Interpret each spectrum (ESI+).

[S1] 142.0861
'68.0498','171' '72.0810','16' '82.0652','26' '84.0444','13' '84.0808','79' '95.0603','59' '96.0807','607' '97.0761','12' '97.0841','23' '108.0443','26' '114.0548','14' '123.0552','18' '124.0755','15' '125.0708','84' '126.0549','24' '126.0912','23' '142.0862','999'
Likely formula C7H11NO2 ([M+H]+, ion C7H12NO2+). (p = 0.71). Retention time: 0.3 min.
Fragment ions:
  68.0498 C4H6N+ (C3H6O2 lost)
  82.0652 C5H8N+ (C2H4O2 lost)
  84.0808 C5H10N+ (C2H2O2 lost)
  96.0807 C6H10N+ (CH2O2 lost)
  108.0443 C6H6NO+ (CH6O lost)
  126.0549 C6H8NO2+ (CH4 lost)
  142.0862 C7H12NO2+ precursor

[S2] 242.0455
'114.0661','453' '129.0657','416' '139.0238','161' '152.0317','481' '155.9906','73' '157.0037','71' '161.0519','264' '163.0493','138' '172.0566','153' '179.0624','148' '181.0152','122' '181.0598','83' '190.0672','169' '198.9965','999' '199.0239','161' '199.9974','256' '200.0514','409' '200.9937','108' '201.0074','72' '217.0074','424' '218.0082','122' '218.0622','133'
Tentative composition C8H13NNaO4S+. This scan alone may not settle the call. Some main peaks are unassigned, so the spectrum may be mixed. Retention time: 0.3 min.

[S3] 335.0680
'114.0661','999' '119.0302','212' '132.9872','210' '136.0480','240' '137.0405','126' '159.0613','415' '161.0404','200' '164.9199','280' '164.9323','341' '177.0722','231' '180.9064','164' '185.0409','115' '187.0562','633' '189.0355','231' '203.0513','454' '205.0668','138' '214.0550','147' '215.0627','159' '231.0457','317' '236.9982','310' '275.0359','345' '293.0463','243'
By mass alone: 114.0661 C4H8N3O+. No formula scored well. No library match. Retention time: 0.3 min.

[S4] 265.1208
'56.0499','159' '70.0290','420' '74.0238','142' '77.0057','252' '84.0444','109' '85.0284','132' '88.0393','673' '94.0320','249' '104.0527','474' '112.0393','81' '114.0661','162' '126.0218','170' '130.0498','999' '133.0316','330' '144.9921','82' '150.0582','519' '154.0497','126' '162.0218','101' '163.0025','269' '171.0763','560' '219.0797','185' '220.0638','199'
Tentative composition C10H21N2O4S+. The call may need more than this one scan. (p = 0.67). Retention time: 0.4 min.
Fragment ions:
  56.0499 C3H6N+
  70.0290 C3H4NO+
  74.0238 C2H4NO2+
  77.0057 C2H5OS+
  84.0444 C4H6NO+
  85.0284 C4H5O2+
  88.0393 C3H6NO2+
  94.0320 C2H8NOS+
  104.0527 C4H10NS+
  112.0393 C5H6NO2+
  126.0218 C2H8NO3S+
  130.0498 C5H8NO3+
  133.0316 C5H9O2S+
  150.0582 C5H12NO2S+
  154.0497 C7H8NO3+
  162.0218 C5H8NO3S+
  171.0763 C7H11N2O3+ (C3H10OS lost)
  219.0797 C8H15N2O3S+ (C2H6O lost)
  220.0638 C8H14NO4S+ (C2H7N lost)

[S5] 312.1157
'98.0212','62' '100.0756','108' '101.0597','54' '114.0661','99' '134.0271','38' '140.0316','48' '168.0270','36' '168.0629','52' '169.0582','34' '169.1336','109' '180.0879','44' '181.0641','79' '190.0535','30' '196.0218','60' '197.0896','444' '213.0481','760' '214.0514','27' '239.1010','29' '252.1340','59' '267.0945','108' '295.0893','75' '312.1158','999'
Likely formula C11H19N3O6 ([M+Na]+, ion C11H19N3NaO6+). This scan alone may not settle the call. (p = 0.85). Retention time: 0.4 min.
Fragment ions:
  98.0212 C2H5NNaO2+
  100.0756 C5H10NO+
  101.0597 C5H9O2+
  114.0661 C4H8N3O+
  140.0316 C4H7NNaO3+
  168.0270 C5H7NNaO4+
  168.0629 C6H11NNaO3+
  169.0582 C5H10N2NaO3+
  169.1336 C9H17N2O+
  196.0218 C6H7NNaO5+
  197.0896 C7H14N2NaO3+
  213.0481 C6H10N2NaO5+ (C5H9NO lost)
  267.0945 C10H16N2NaO5+ (CH3NO lost)
  295.0893 C11H16N2NaO6+ (NH3 lost)
  312.1158 C11H19N3NaO6+ precursor

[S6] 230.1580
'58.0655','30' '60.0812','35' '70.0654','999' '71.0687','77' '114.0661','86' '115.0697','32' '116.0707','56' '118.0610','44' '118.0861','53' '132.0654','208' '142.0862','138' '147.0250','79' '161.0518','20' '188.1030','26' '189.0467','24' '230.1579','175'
Composition C11H21N2O3+; not identified further. What was isolated is the M+1 isotope of that ion. (p = 0.93). Retention time: 0.3 min.

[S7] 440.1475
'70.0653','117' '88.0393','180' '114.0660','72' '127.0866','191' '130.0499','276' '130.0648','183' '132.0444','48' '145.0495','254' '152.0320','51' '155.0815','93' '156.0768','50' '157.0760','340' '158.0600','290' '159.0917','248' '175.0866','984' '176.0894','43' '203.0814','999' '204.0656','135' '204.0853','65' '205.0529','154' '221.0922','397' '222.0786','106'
Formula candidates: C19H26N3O7S+ (97% of fragment height). If right, neutral C19H25N3O7S, [M+H]+. If C19H26N3O7S+: peaks explained: 221.0922 C11H13N2O3+, 205.0529 C8H13O4S+, 204.0656 C11H10NO3+, 203.0814 C11H11N2O2+, 175.0866 C10H11N2O+, 159.0917 C10H11N2+, 158.0600 C10H8NO+, 157.0760 C10H9N2+, 156.0768 C6H10N3O2+, 155.0815 C7H11N2O2+, 145.0495 C6H9O4+, 132.0444 C8H6NO+, 130.0648 C9H8N+, 130.0499 C5H8NO3+, 127.0866 C6H11N2O+, 114.0660 C4H8N3O+, 88.0393 C3H6NO2+, 70.0653 C4H8N+. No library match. Retention time: 0.4 min.

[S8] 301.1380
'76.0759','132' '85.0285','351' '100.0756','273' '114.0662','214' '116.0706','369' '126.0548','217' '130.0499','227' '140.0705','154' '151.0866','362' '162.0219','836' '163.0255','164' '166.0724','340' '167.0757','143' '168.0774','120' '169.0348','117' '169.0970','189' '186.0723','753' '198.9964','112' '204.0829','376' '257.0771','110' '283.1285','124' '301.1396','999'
Precursor loses H2O to 283.1285, C5H8O4 to 169.0970. By mass alone: 169.0970 C8H13N2O2+, 166.0724 C6H8N5O+, 151.0866 C8H11N2O+, 140.0705 C7H10NO2+, 130.0499 C5H8NO3+, 126.0548 C6H8NO2+, 116.0706 C5H10NO2+, 114.0662 C4H8N3O+, 100.0756 C5H10NO+, 85.0285 C4H5O2+, 76.0759 C3H10NO+. No formula scored well. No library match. Retention time: 0.4 min.

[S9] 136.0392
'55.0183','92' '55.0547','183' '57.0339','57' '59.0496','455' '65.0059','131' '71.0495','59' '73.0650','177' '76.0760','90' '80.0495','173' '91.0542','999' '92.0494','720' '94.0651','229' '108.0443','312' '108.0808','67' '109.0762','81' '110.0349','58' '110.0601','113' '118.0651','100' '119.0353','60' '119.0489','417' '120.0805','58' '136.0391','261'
Tentative composition C7H6NO2+. Retention time: 0.4 min.

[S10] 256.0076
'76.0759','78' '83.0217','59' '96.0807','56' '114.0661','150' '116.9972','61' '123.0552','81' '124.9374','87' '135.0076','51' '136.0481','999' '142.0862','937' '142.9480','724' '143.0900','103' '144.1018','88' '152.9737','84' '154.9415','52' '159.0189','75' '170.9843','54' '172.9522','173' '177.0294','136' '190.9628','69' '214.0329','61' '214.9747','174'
No formula scored well. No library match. Retention time: 0.3 min.

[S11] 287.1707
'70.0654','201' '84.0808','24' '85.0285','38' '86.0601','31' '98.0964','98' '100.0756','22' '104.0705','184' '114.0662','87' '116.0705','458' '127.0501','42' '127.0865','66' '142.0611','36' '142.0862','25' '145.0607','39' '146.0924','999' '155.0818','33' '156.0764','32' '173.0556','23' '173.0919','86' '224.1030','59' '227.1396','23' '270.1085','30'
By mass alone: 173.0919 C7H13N2O3+, 146.0924 C5H12N3O2+, 127.0865 C6H11N2O+, 116.0705 C5H10NO2+, 114.0662 C4H8N3O+, 104.0705 C4H10NO2+, 98.0964 C6H12N+, 70.0654 C4H8N+. Formula candidates: C12H23N4O4+ (97% of fragment height). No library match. Retention time: 0.4 min.

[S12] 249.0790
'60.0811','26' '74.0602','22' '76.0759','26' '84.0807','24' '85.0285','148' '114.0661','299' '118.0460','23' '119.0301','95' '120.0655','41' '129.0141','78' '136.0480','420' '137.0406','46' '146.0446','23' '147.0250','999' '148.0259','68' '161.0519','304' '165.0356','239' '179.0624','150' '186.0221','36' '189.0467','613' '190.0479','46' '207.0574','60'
By mass alone: 85.0285 C4H5O2+. No formula scored well. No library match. Retention time: 0.3 min.

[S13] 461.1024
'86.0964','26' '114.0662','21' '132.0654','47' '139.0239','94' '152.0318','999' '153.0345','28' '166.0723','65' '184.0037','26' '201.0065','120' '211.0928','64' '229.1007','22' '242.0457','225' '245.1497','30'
Tentative composition C16H26N2NaO8S2+. Likely class: Carboxylic acids and derivatives. (p = 0.89). Retention time: 0.4 min.
Fragment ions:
  132.0654 C5H10NO3+
  152.0318 C5H7NNaO3+
  166.0723 C6H16NS2+
Chance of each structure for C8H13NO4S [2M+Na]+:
  N-acetylalliin, C=CCS(=O)CC(NC(C)=O)C(=O)O, p=0.22
  other, p=0.78

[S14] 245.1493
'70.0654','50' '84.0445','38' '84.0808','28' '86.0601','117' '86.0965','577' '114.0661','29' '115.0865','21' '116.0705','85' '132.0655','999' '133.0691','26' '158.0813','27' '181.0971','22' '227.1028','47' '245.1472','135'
Tentatively CC(C)CC(N)C(=O)N1CC(O)CC1C(=O)O or a related isomer (C11H20N2O4, [M+H]+). (p = 0.69). Retention time: 0.4 min.
Fragment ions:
  70.0654 C4H8N+
  86.0601 C4H8NO+
  86.0965 C5H12N+
  116.0705 C5H10NO2+
  132.0655 C5H10NO3+
  245.1472 C11H21N2O4+ precursor
Chance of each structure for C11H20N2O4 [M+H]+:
  CC(C)CC(N)C(=O)N1CC(O)CC1C(=O)O, p=0.69
  isoleucyl-hydroxyproline, CCC(C)C(N)C(=O)N1CC(O)CC1C(=O)O, p=0.13
  other, p=0.18

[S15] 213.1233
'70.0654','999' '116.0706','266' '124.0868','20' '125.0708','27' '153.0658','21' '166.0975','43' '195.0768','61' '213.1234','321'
[M+H]+ of C10H16N2O3; probably Pro-Pro, O=C(O)C1CCCN1C(=O)C1CCCN1 or a near isomer. (p = 0.73). Retention time: 0.4 min.
Fragment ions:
  70.0654 C4H8N+
  116.0706 C5H10NO2+ (C5H7NO lost)
  213.1234 C10H17N2O3+ precursor
Chance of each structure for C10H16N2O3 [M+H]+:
  Pro-Pro, O=C(O)C1CCCN1C(=O)C1CCCN1, p=0.73
  other, p=0.27

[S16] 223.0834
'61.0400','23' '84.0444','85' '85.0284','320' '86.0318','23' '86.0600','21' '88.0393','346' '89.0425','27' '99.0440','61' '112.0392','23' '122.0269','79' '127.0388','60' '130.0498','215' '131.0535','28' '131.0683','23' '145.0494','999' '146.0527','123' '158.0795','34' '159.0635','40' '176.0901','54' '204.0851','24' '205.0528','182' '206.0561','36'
By mass alone: 130.0498 C5H8NO3+, 99.0440 C5H7O2+, 88.0393 C3H6NO2+, 85.0284 C4H5O2+, 84.0444 C4H6NO+. No formula scored well. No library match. Retention time: 0.4 min.

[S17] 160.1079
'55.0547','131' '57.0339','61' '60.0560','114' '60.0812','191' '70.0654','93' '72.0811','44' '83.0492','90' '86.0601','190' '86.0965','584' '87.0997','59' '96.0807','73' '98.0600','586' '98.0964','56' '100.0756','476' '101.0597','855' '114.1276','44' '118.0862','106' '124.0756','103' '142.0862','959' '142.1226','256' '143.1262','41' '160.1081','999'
Likely formula C6H13N3O2 ([M+H]+, ion C6H14N3O2+). (p = 0.95). Retention time: 0.4 min.
Fragment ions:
  55.0547 C4H7+
  57.0339 C3H5O+
  60.0812 C3H10N+
  70.0654 C4H8N+ (C2H6N2O2 lost)
  72.0811 C4H10N+ (C2H4N2O2 lost)
  83.0492 C5H7O+ (CH7N3O lost)
  86.0601 C4H8NO+ (C2H6N2O lost)
  86.0965 C5H12N+ (CH2N2O2 lost)
  98.0600 C5H8NO+ (CH6N2O lost)
  100.0756 C5H10NO+ (CH4N2O lost)
  101.0597 C5H9O2+ (CH5N3 lost)
  118.0862 C5H12NO2+ (CH2N2 lost)
  160.1081 C6H14N3O2+ precursor
Chance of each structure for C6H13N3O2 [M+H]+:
  delta-guanidinovaleric acid, N=C(N)NCCCCC(=O)O, p=0.14
  other, p=0.86

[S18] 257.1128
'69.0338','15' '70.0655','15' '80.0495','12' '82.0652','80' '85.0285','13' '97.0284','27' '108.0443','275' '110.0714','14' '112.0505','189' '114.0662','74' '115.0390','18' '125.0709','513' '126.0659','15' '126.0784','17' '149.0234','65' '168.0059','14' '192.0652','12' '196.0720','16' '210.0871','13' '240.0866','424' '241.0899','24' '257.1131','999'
Likely formula C11H16N2O5 ([M+H]+, ion C11H17N2O5+). (p = 0.81). Retention time: 0.4 min.
Fragment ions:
  82.0652 C5H8N+
  97.0284 C5H5O2+
  108.0443 C6H6NO+
  125.0709 C6H9N2O+
  149.0234 C8H5O3+
  240.0866 C11H14NO5+ (NH3 lost)
  257.1131 C11H17N2O5+ precursor
Chance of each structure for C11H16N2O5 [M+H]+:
  1-(beta-Ribofuranosyl)-1,4-dihydronicotinamide, NC(=O)C1=CN(C2OC(CO)C(O)C2O)C=CC1, p=0.45
  other, p=0.55

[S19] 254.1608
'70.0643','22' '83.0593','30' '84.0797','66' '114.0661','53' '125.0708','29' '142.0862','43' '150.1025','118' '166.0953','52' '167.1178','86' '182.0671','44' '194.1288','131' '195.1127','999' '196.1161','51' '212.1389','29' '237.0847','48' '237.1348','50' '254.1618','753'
Tentatively Verpacamide A, NC(N)=NCCCC1NC(=O)C2CCCN2C1=O or a related isomer (C11H19N5O2, [M+H]+). (p = 0.57). Retention time: 0.4 min.
Fragment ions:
  114.0661 C4H8N3O+
  142.0862 C7H12NO2+
  150.1025 C8H12N3+
  167.1178 C9H15N2O+ (C2H5N3O lost)
  182.0671 C6H8N5O2+ (C5H12 lost)
  194.1288 C10H16N3O+ (CH4N2O lost)
  195.1127 C10H15N2O2+ (CH5N3 lost)
  237.1348 C11H17N4O2+ (NH3 lost)
  254.1618 C11H20N5O2+ precursor
Chance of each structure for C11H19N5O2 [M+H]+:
  Verpacamide A, NC(N)=NCCCC1NC(=O)C2CCCN2C1=O, p=0.57
  other, p=0.43

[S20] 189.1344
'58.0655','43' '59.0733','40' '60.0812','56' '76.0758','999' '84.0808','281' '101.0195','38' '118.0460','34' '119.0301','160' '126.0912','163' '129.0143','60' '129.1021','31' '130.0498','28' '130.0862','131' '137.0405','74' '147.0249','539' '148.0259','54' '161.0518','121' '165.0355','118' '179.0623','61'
Tentative composition C7H17N4O2+. (p = 0.79). Retention time: 0.3 min.
Fragment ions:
  58.0655 C3H8N+
  60.0812 C3H10N+
  76.0758 C3H10NO+
  84.0808 C5H10N+
  130.0862 C6H12NO2+ (CH5N3 lost)

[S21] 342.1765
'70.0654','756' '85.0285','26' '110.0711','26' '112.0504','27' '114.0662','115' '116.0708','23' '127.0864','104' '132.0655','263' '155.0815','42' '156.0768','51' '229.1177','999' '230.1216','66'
Tentative composition C14H24N5O5+. (p = 0.57). Retention time: 0.3 min.
Fragment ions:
  70.0654 C4H8N+
  114.0662 C4H8N3O+
  127.0864 C6H11N2O+
  132.0655 C5H10NO3+
  155.0815 C7H11N2O2+
  156.0768 C6H10N3O2+
  229.1177 C10H17N2O4+

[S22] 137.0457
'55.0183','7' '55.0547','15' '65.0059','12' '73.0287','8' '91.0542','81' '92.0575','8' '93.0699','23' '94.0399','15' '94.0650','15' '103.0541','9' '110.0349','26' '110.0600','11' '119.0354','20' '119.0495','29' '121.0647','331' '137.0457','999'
Composition C5H5N4O+; not identified further. Retention time: 0.4 min.

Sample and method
Sample origin: Homo sapiens
MS platform: Q Exactive
Study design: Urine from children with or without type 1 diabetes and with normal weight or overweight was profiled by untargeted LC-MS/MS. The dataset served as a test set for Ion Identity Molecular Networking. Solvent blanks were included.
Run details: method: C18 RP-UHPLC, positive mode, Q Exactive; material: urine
Data set: IIN - Seed Urine Data
Keywords: Urine, Diabetes, Human
